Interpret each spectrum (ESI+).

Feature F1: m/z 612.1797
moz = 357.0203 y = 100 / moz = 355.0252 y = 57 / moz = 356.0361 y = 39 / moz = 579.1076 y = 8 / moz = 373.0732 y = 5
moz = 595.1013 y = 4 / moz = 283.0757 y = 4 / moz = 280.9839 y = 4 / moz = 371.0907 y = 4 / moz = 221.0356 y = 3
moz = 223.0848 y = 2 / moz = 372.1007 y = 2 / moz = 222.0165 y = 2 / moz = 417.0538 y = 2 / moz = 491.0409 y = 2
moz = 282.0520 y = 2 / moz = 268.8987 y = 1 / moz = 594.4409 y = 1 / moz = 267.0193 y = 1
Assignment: Reads as siloxane background ion. This scan alone may not settle the call. Observed at 21.0 min.

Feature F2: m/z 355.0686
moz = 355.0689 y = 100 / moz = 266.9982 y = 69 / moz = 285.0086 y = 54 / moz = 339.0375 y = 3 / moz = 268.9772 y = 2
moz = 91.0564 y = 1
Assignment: Reads as siloxane background ion. Observed at 21.0 min.

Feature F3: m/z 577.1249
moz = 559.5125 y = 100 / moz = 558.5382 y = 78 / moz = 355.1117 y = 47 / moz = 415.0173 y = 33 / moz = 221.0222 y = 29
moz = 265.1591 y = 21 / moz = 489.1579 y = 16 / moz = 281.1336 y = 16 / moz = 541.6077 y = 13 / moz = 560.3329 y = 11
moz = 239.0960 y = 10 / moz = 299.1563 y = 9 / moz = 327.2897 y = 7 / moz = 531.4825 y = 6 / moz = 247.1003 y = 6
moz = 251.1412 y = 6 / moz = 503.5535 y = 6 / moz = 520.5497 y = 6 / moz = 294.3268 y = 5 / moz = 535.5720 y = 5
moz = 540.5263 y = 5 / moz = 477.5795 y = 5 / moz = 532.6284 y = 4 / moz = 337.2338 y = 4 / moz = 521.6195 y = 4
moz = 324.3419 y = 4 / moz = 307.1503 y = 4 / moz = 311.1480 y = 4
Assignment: Reads as siloxane background ion. This scan alone may not settle the call. Observed at 21.0 min.

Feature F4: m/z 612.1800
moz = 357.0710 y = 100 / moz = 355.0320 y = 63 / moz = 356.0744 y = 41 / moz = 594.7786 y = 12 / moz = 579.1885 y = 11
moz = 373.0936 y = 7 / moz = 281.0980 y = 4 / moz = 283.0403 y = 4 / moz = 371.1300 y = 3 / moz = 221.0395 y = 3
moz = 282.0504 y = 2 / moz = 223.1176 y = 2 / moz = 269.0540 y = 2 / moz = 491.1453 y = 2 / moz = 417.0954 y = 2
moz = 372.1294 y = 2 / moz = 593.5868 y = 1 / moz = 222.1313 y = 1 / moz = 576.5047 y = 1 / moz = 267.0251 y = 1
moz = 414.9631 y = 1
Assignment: Reads as siloxane background ion. This scan alone may not settle the call. Observed at 21.1 min.

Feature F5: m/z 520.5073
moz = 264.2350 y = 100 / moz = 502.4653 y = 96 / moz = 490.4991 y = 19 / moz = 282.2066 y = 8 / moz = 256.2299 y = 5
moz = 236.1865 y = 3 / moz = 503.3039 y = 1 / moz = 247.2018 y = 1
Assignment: Ion formula C34H66NO2+; adduct and structure open. This scan alone may not settle the call. Much of the strong signal is not assigned to this ion. Observed at 21.2 min.

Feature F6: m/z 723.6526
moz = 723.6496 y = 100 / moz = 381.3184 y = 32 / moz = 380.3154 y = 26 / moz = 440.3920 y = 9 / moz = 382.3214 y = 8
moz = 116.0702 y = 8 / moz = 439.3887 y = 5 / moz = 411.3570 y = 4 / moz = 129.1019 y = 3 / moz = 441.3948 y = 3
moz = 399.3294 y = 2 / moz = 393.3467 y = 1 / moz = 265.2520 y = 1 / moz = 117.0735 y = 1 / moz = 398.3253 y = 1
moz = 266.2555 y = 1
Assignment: Low-mass fragments fit 129.1019 C6H13N2O+, 116.0702 C5H10NO2+. Observed at 21.2 min.

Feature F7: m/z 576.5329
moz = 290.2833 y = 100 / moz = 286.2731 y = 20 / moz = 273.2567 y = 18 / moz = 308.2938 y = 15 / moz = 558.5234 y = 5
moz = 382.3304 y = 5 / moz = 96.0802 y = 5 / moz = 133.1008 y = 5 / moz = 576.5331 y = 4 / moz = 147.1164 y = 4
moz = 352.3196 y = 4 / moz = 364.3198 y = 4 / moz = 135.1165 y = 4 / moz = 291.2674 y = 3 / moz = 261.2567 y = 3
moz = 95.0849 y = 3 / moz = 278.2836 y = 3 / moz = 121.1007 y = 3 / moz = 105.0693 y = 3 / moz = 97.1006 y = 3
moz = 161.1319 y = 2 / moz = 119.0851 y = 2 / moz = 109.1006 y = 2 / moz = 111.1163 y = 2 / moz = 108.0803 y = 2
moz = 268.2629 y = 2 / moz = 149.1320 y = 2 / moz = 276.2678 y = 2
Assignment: Probably Cer 37:3;O2, C37H69NO3, as [M+H]+. Observed at 21.3 min.
Assigned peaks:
96.0802 = C6H10N+
133.1008 = C10H13+
147.1164 = C11H15+
273.2567 = C20H33+
286.2731 = C17H36NO2+
290.2833 = C20H36N+
308.2938 = C20H38NO+
382.3304 = C23H44NO3+
558.5234 = C37H68NO2+ loss of H2O
576.5331 = C37H70NO3+ precursor

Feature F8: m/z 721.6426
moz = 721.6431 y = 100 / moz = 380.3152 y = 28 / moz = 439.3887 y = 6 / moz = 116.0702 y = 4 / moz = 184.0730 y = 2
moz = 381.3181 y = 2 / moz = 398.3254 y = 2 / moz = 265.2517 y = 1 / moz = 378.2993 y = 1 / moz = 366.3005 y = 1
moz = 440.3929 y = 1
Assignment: Candidate ion formulas, none certain: C44H85N2O5+ (88% of fragment height). Assuming C44H85N2O5+: fragment formulas: 439.3887 C26H51N2O3+, 398.3254 C23H44NO4+, 380.3152 C23H42NO3+, 265.2517 C18H33O+, 116.0702 C5H10NO2+. Observed at 21.3 min.

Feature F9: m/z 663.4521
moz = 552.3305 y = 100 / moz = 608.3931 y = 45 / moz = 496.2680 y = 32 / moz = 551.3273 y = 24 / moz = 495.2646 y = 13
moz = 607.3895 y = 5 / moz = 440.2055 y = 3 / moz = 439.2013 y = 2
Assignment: Ion C42H64O4P+, likely [M+H]+ of C42H63O4P; structure open. Much of the strong signal is not assigned to this ion. Observed at 21.3 min.

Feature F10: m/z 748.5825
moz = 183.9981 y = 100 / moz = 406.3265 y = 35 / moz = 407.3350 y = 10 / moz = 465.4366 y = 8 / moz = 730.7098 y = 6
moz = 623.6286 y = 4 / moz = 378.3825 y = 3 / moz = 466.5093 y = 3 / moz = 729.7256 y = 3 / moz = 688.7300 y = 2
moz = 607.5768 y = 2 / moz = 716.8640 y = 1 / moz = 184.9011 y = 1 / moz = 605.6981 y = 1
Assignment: Ion formula C41H83NO8P+; adduct and structure open. This scan alone may not settle the call. Observed at 21.3 min.

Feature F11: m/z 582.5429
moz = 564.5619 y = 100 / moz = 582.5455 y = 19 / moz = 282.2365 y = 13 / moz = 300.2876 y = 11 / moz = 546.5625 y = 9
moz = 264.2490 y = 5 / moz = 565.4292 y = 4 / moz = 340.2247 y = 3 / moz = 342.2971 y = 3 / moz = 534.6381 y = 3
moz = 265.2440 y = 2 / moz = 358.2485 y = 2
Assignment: Best ion formula, uncertain: C36H72NO4+. Much of the strong signal is not assigned to this ion. Observed at 21.4 min.

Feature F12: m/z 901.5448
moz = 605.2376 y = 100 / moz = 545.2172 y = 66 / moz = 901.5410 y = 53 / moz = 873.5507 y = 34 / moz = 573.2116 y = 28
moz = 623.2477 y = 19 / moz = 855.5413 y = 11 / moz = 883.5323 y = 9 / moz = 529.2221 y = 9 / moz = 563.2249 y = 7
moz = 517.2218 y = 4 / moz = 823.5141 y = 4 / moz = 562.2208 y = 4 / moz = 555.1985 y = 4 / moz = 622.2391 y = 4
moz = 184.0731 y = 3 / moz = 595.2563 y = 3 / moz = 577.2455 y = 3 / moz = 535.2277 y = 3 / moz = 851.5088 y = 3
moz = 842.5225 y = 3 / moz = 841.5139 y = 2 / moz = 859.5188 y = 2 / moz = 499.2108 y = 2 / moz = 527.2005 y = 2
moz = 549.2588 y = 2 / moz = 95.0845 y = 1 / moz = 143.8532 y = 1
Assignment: Best ion formula, uncertain: C55H73N4O7+. Observed at 21.4 min.
Assigned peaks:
545.2172 = C33H29N4O4+
563.2249 = C33H31N4O5+
573.2116 = C34H29N4O5+
605.2376 = C35H33N4O6+
623.2477 = C35H35N4O7+
855.5413 = C54H71N4O5+ loss of CH2O2
873.5507 = C54H73N4O6+ loss of CO
883.5323 = C55H71N4O6+ loss of H2O
901.5410 = C55H73N4O7+ precursor
Ranked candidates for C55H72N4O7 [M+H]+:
C=Cc1c(C)c2cc3nc(c4c5[nH]c(cc6nc(cc1[nH]2)C(C=O)=C6CC)c(C)c5C(=O)C4(O)C(=O)OC)C(CCC(=O)OCC=C(C)CCCC(C)CCCC(C)CCCC(C)C)C3C: 0.43
something else: 0.57

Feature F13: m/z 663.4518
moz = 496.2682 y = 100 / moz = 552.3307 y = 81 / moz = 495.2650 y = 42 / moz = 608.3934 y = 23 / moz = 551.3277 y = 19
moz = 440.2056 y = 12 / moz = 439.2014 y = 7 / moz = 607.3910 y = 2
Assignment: Ion formula C42H64O4P+; adduct and structure open. Much of the strong signal is not assigned to this ion. Observed at 21.5 min.

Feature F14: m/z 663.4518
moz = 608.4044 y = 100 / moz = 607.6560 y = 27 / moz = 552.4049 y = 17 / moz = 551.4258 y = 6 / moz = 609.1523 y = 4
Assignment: Ion formula C42H64O4P+; adduct and structure open. This scan alone may not settle the call. Observed at 21.5 min.

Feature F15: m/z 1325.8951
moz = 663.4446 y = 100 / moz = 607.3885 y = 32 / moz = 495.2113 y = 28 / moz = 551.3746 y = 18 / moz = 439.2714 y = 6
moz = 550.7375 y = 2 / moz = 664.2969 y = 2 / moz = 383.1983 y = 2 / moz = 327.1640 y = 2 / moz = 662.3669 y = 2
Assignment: Best ion formula, uncertain: C84H127O8P2+. Another ion of the same compound would help confirm this. Much of the strong signal is not assigned to this ion. Observed at 21.5 min.

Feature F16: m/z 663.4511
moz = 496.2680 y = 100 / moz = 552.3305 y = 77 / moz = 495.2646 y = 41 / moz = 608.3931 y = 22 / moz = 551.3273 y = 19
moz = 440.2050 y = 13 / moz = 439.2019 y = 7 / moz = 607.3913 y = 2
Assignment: Ion formula C42H64O4P+; adduct and structure open. Much of the strong signal is not assigned to this ion. Observed at 21.6 min.

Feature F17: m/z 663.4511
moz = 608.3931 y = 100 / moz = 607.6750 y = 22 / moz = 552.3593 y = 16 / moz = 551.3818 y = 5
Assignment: Best ion formula, uncertain: C42H64O4P+. This scan alone may not settle the call. Observed at 21.6 min.

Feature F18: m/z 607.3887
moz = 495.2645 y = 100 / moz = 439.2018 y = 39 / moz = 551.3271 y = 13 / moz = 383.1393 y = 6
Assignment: Ion C38H56O4P+, likely [M+H]+ of C38H55O4P; structure open. Class: Organic phosphoric acids and derivatives. Observed at 21.7 min.
Assigned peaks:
383.1393 = C22H24O4P+
439.2018 = C26H32O4P+
495.2645 = C30H40O4P+
551.3271 = C34H48O4P+ loss of C4H8
Ranked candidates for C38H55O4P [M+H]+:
CC(C)(C)c1ccc(OP(=O)(Oc2ccc(C(C)(C)C)cc2C(C)(C)C)Oc2ccc(C(C)(C)C)cc2C(C)(C)C)cc1 (in silico): 0.16
(2-tert-butylphenyl) bis(2,4-ditert-butylphenyl) phosphate, CC(C)(C)c1ccc(OP(=O)(Oc2ccccc2C(C)(C)C)Oc2ccc(C(C)(C)C)cc2C(C)(C)C)c(C(C)(C)C)c1: 0.04
something else: 0.80

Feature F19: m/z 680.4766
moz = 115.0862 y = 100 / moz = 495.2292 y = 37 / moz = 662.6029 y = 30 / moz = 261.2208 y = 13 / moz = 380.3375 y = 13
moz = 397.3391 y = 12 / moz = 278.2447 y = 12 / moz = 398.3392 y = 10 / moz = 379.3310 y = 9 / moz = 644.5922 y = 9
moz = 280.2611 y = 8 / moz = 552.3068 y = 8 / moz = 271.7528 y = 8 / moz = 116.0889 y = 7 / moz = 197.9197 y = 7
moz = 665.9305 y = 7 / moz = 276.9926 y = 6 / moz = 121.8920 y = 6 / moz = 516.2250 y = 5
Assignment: Best ion formula, uncertain: C42H67NO4P+. Another ion of the same compound would help confirm this. Much of the strong signal is not assigned to this ion. Observed at 21.7 min.

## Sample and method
Source given for the study: soil microbial community
MS platform: LTQ Orbitrap Velos Pro
Material: arid grassland soil
Method: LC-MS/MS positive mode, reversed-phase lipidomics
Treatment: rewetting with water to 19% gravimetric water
Time: 20 min after wet-up
Dataset: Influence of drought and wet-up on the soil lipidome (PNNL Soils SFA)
Keywords: soil lipidomics, drought, wet-up
